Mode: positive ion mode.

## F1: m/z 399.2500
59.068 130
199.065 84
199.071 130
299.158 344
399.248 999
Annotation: Tentative composition C18H40O7P+. This scan alone may not settle the call. Observed at 1.7 min.

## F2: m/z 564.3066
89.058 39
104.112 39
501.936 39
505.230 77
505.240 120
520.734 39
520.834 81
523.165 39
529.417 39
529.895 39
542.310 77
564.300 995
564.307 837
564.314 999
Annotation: Tentative composition C28H48NNaO7P+. Another ion of the same compound would help confirm this. Observed at 1.8 min.

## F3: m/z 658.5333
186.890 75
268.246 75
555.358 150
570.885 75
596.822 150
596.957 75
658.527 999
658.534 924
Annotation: Reads as inorganic or metal-containing ion. Observed at 3.8 min.

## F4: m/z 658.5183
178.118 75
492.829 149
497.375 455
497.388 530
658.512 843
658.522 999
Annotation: Tentative composition C37H73NO6P+. Another ion of the same compound would help confirm this. Observed at 7.2 min.

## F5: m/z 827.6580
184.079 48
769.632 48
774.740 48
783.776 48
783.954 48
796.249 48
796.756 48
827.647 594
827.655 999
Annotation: Tentative composition C47H92N2O7P+. This scan alone may not settle the call. Observed at 12.3 min.

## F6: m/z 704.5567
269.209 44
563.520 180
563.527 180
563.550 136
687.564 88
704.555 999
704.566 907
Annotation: Tentative composition C39H79NO7P+. This scan alone may not settle the call. Observed at 12.7 min.
Peaks: 704.566 C39H79NO7P+ precursor; 704.555 C39H79NO7P+ precursor; 563.520 C33H72O4P+ (C6H7NO3 lost); 269.209 C16H29O3+

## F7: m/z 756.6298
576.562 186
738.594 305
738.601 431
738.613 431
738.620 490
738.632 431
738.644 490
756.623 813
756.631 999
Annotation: Tentative composition C44H86NO8+. This scan alone may not settle the call. Observed at 13.5 min.

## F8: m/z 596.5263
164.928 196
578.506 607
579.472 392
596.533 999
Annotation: Reads as inorganic or metal-containing ion. Observed at 13.8 min.

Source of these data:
Organism: Homo sapiens
Preparation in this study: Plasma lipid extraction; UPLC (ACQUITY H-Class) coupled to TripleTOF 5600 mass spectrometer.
Run details: clinical group: cervical intraepithelial neoplasia grade 1; material: plasma
Title: Comparable plasma lipid changes in patients with high-grade cervical intraepithelial neoplasia and patients with cervical cancer
Keywords: Cervical cancer, Lipid metabolism
